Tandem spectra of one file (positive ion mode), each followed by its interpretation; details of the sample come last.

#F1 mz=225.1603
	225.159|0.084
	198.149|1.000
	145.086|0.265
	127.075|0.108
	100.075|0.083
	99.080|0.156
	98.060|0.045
Mass differences fit HCN to 198.149. Candidate ion formulas, none certain: C12H21N2O2+ 0.54. Assuming C12H21N2O2+: peaks explained: 198.149 C11H20NO2+, 127.075 C7H11O2+, 100.075 C5H10NO+, 99.080 C6H11O+, 98.060 C5H8NO+. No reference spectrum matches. Retention time: 3.2 min.

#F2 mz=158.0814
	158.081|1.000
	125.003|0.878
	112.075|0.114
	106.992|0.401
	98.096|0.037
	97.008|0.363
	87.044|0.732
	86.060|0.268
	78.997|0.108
Ion formula probably C7H12NO3+. Retention time: 3.2 min.

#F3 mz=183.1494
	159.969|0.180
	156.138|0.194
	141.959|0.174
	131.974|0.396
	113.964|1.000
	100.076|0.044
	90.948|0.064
The ion is C10H19N2O+. This scan alone may not settle the call. Some main peaks are unassigned, so the spectrum may be mixed. Retention time: 3.3 min.

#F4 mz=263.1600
	238.158|0.066
	172.097|0.116 <C8H14NO3+>
	158.841|0.066
	158.081|1.000 <C7H12NO3+>
	130.953|0.061
	87.044|0.131 <C4H7O2+>
Ion formula probably C11H23N2O5+. Retention time: 3.3 min.
Possible structures (probability): 6% NCCOCCOCCNC(=O)CCCC(=O)O as [M+H]+ | 6% 2-(butanoylamino)-5-ethoxy-5-oxopentanoic acid, CCCC(=O)NC(CCC(=O)OCC)C(=O)O as [M+NH4]+ | 88% none of these

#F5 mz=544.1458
	363.070|0.113 <C17H15O9+>
	177.055|1.000 <C10H9O3+>
	169.013|0.574 <C7H5O5+>
	147.044|0.197 <C9H7O2+>
	145.028|0.247 <C9H5O2+>
	141.018|0.071 <C6H5O4+>
	123.008|0.103
Likely formula C26H22O12 ([M+NH4]+, ion C26H26NO12+). Retention time: 3.3 min.

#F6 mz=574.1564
	363.072|0.084 <C17H15O9+>
	195.065|0.047 <C10H11O4+>
	177.055|1.000 <C10H9O3+>
	169.013|0.413 <C7H5O5+>
	145.029|0.240 <C9H5O2+>
	141.018|0.059 <C6H5O4+>
	123.008|0.069
Ion formula probably C27H28NO13+. Retention time: 3.3 min.

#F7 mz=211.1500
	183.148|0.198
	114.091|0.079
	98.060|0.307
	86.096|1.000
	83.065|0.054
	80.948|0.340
No confident formula. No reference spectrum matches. Retention time: 3.4 min.

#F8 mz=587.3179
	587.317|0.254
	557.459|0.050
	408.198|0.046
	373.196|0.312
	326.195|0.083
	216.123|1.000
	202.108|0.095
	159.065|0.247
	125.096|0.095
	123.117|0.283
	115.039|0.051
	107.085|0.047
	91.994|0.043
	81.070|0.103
Fragments with one fitting formula: 123.117 C9H15+, 115.039 C5H7O3+, 81.070 C6H9+. Candidate ion formulas, none certain: C28H47N2O11+ 0.34. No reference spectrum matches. Retention time: 3.5 min.

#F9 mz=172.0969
	172.097|0.291 <precursor>
	148.977|0.106
	130.966|0.050
	101.060|0.039
	87.044|1.000 <C4H7O2+>
Ion formula probably C8H14NO3+. Possibly formed in the source. Retention time: 3.5 min.

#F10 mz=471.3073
	471.306|1.000 <precursor>
	424.309|0.042
	371.218|0.455 <C18H31N2O6+>
	359.389|0.036
	331.187|0.159 <C15H27N2O6+>
	324.216|0.220 <C18H30NO4+>
	282.164|0.034
	253.011|0.038
	202.107|0.376 <C9H16NO4+>
	162.076|0.043 <C6H12NO4+>
	145.050|0.060 <C6H9O4+>
	123.117|0.167 <C9H15+>
	84.044|0.048 <C4H6NO+>
	81.070|0.062 <C6H9+>
Ion formula probably C24H43N2O7+. Retention time: 3.7 min.

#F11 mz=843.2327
	843.233|1.000 <precursor>
	537.135|0.225 <C26H26NaO11+>
	356.761|0.055
	347.363|0.053
	343.079|0.304 <C16H16NaO7+>
	286.866|0.054
[M+Na]+ of C38H44O20; a weak lead is Smiglaside C (Not validated), COc1cc(C=CC(=O)OCC2OC(CO)(OC3OC(COC(C)=O)C(OC(C)=O)C(O)C3OC(C)=O)C(OC(=O)C=Cc3ccc(O)c(OC)c3)C2O)ccc1O or something close to it. Retention time: 3.7 min.
Possible structures for C38H44O20 [M+Na]+ (probability): 27% Smiglaside C (Not validated), COc1cc(C=CC(=O)OCC2OC(CO)(OC3OC(COC(C)=O)C(OC(C)=O)C(O)C3OC(C)=O)C(OC(=O)C=Cc3ccc(O)c(OC)c3)C2O)ccc1O | 9% COc1cc(C=CC(=O)OCC2OC(COC(C)=O)(OC3OC(COC(C)=O)C(O)C(O)C3OC(C)=O)C(OC(=O)C=Cc3ccc(O)c(OC)c3)C2O)ccc1O | 64% none of these

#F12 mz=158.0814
	158.081|1.000 <precursor>
	125.003|0.463
	116.071|0.035 <C5H10NO2+>
	112.075|0.141 <C6H10NO+>
	111.969|0.025
	106.992|0.225
	97.008|0.165
	87.044|0.797 <C4H7O2+>
	86.060|0.337 <C4H8NO+>
	78.997|0.038
Ion formula probably C7H12NO3+. Retention time: 3.7 min.

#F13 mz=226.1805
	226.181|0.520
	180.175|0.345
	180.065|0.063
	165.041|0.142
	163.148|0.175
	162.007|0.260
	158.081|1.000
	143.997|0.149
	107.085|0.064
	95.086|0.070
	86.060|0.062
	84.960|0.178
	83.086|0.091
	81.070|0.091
The ion is C13H24NO2+. This scan alone may not settle the call. Some main peaks are unassigned, so the spectrum may be mixed. Retention time: 3.7 min.

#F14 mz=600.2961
	525.261|0.058 <C26H41N2O7S+>
	453.241|1.000 <C23H37N2O5S+>
	384.171|0.173 <C18H28N2O5S+•>
	368.225|0.080 <C20H34NO3S+>
	350.215|0.157 <C20H32NO2S+>
	344.141|0.054
	282.152|0.218 <C15H24NO2S+>
	275.200|0.083 <C18H27O2+>
	270.104|0.104
	242.121|0.059 <C12H20NO2S+>
	231.044|0.057
	168.085|0.060 <C9H14NS+>
	95.086|0.032
	81.070|0.066 <C6H9+>
Ion formula probably C28H46N3O9S+. This scan alone may not settle the call. Retention time: 3.9 min.

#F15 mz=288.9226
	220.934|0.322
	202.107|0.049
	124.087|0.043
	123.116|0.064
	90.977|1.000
Reads as inorganic or metal-containing ion. Retention time: 3.9 min.

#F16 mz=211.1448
	211.144|1.000 <precursor>
	183.149|0.074 <C10H19N2O+>
	183.066|0.036
	149.176|0.038
	138.127|0.047 <C9H16N+>
	111.044|0.045 <C6H7O2+>
	98.060|0.222 <C5H8NO+>
	86.097|0.490 <C5H12N+>
	80.948|0.190
[M+H]+ of C11H18N2O2; a weak lead is Cyclo(proline-leucine), CC(C)CC1NC(=O)C2CCCN2C1=O or something close to it. Retention time: 3.9 min.
Possible structures for C11H18N2O2 [M+H]+ (probability): 43% Cyclo(proline-leucine), CC(C)CC1NC(=O)C2CCCN2C1=O | 57% none of these

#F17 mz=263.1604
	257.047|0.063
	172.097|0.233 <C8H14NO3+>
	158.081|1.000 <C7H12NO3+>
	155.183|0.080
	127.848|0.068
	103.914|0.058
	94.969|0.058
	87.044|0.107 <C4H7O2+>
Ion formula probably C11H23N2O5+. Retention time: 4.0 min.
Possible structures (probability): 6% NCCOCCOCCNC(=O)CCCC(=O)O as [M+H]+ | 6% 2-(butanoylamino)-5-ethoxy-5-oxopentanoic acid, CCCC(=O)NC(CCC(=O)OCC)C(=O)O as [M+NH4]+ | 88% none of these

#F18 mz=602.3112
	455.257|1.000 <C23H39N2O5S+>
	370.242|0.050
	352.230|0.161 <C20H34NO2S+>
	335.203|0.034
	334.219|0.043 <C20H32NOS+>
	326.214|0.034
	277.216|0.096 <C18H29O2+>
	273.126|0.037
	272.119|0.285 <C18H14N3+>
	231.043|0.047
	209.153|0.031
	170.100|0.363 <C9H16NS+>
	95.085|0.046 <C7H11+>
	81.070|0.039
Ion formula probably C28H48N3O9S+. This scan alone may not settle the call. Retention time: 4.0 min.

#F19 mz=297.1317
	297.132|0.358 <precursor>
	284.153|0.037
	250.938|0.086
	232.928|0.302
	204.933|0.040
	142.901|0.034
	133.065|1.000 <C9H9O+>
	118.085|0.044
Likely formula C15H20O6 ([M+H]+, ion C15H21O6+). This scan alone may not settle the call. Retention time: 4.0 min.

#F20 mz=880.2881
	345.096|0.077 <C18H17O7+>
	303.085|0.055
	177.055|1.000 <C10H9O3+>
	169.049|0.180 <C8H9O4+>
	145.028|0.179 <C9H5O2+>
	127.039|0.083 <C6H7O3+>
	109.028|0.172 <C6H5O2+>
[M+NH4]+ of C40H46O21; a weak lead is COc1cc(C=CC(=O)OCC2OC(COC(C)=O)(OC3OC(COC(C)=O)C(O)C(OC(C)=O)C3OC(C)=O)C(OC(=O)C=Cc3ccc(O)c(OC)c3)C2O)ccc1O or something close to it. Likely class: Carboxylic acids and derivatives. Retention time: 4.1 min.
Possible structures for C40H46O21 [M+NH4]+ (probability): 30% COc1cc(C=CC(=O)OCC2OC(COC(C)=O)(OC3OC(COC(C)=O)C(OC(C)=O)C(O)C3OC(C)=O)C(OC(=O)C=Cc3ccc(O)c(OC)c3)C2O)ccc1O | 19% COc1cc(C=CC(=O)OCC2OC(COC(C)=O)(OC3OC(COC(C)=O)C(O)C(OC(C)=O)C3OC(C)=O)C(OC(=O)C=Cc3ccc(O)c(OC)c3)C2O)ccc1O | 9% COc1cc(C=CC(=O)OCC2OC(COC(C)=O)(OC3OC(COC(C)=O)C(OC(C)=O)C(OC(C)=O)C3O)C(OC(=O)C=Cc3ccc(O)c(OC)c3)C2O)ccc1O | 42% none of these

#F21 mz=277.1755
	277.174|0.048 <precursor>
	176.868|0.037
	172.097|1.000 <C8H14NO3+>
	158.082|0.050 <C7H12NO3+>
	101.060|0.036
	87.044|0.705 <C4H7O2+>
	86.068|0.033
Ion formula probably C12H25N2O5+. Retention time: 4.2 min.

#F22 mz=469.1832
	469.183|1.000 <precursor>
	448.129|0.024
	319.116|0.152 <C15H20NaO6+>
	278.350|0.020
	204.188|0.019
	133.065|0.352 <C9H9O+>
	83.872|0.018
Ion formula probably C24H30NaO8+. Retention time: 4.2 min.

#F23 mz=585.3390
	585.336|0.325 <precursor>
	548.063|0.046
	371.217|0.360 <C18H31N2O6+>
	324.216|0.189 <C18H30NO4+>
	216.123|1.000 <C10H18NO4+>
	202.107|0.271 <C9H16NO4+>
	159.065|0.174 <C7H11O4+>
	123.117|0.368 <C9H15+>
	115.039|0.092 <C5H7O3+>
	104.018|0.039
	102.091|0.067 <C5H12NO+>
	81.070|0.074 <C6H9+>
Ion formula probably C29H49N2O10+. Retention time: 4.3 min.

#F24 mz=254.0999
	254.099|0.173 <precursor>
	194.079|0.049 <C8H13NNaO3+>
	186.112|0.159 <C9H16NO3+>
	172.097|1.000 <C8H14NO3+>
	101.060|0.076 <C5H9O2+>
	87.044|0.582 <C4H7O2+>
[M+Na]+ of C10H17NO5; best candidate, uncertain: 2-[acetyl(2-acetyloxyethyl)amino]ethyl acetate, CC(=O)OCCN(CCOC(C)=O)C(C)=O. Likely class: Carboxylic acids and derivatives. Retention time: 4.3 min.
Possible structures for C10H17NO5 [M+Na]+ (probability): 65% 2-[acetyl(2-acetyloxyethyl)amino]ethyl acetate, CC(=O)OCCN(CCOC(C)=O)C(C)=O | 35% none of these

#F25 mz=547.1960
	383.149|0.400 <C22H23O6+>
	368.125|0.051
	353.101|0.051 <C20H17O6+>
	351.123|0.062 <C21H19O5+>
	291.101|0.060 <C19H15O3+>
	231.101|0.056 <C14H15O3+>
	229.086|0.045 <C14H13O3+>
	167.070|0.073 <C9H11O3+>
	147.044|1.000 <C9H7O2+>
	119.049|0.123 <C8H7O+>
	107.049|0.051 <C7H7O+>
Likely formula C31H30O9 ([M+H]+, ion C31H31O9+). Retention time: 4.4 min.

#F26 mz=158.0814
	158.081|1.000 <precursor>
	125.002|0.161
	112.076|0.148 <C6H10NO+>
	106.992|0.070
	102.091|0.147 <C5H12NO+>
	98.096|0.025
	97.007|0.056
	87.044|0.786 <C4H7O2+>
	86.060|0.323 <C4H8NO+>
Ion formula probably C7H12NO3+. Retention time: 4.4 min.

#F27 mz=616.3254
	604.909|0.031
	541.290|0.114
	469.273|1.000 <C24H41N2O5S+>
	366.247|0.056
	277.216|0.106 <C18H29O2+>
	273.126|0.043 <C12H21N2O3S+>
	272.118|0.225 <C18H14N3+>
	175.133|0.050 <C9H19O3+>
	170.100|0.350 <C9H16NS+>
	117.091|0.187 <C6H13O2+>
Ion formula probably C29H50N3O9S+. This scan alone may not settle the call. Retention time: 4.5 min.

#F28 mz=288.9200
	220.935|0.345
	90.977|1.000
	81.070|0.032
Reads as inorganic or metal-containing ion. Retention time: 4.5 min.

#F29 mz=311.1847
	311.184|0.036 <precursor>
	293.174|0.061 <C17H25O4+>
	255.123|0.141 <C13H19O5+>
	237.112|0.712 <C13H17O4+>
	209.117|1.000 <C12H17O3+>
	153.054|0.072 <C8H9O3+>
	111.044|0.034
Likely formula C17H26O5 ([M+H]+, ion C17H27O5+). Retention time: 4.6 min.

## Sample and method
Species: Zea mays, Bacillus subtilis
Instrument: Q-Exactive
Preparation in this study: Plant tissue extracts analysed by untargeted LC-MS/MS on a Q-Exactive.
Time: time point T4
Material: root
Title: Corn Time Laps II
Tags: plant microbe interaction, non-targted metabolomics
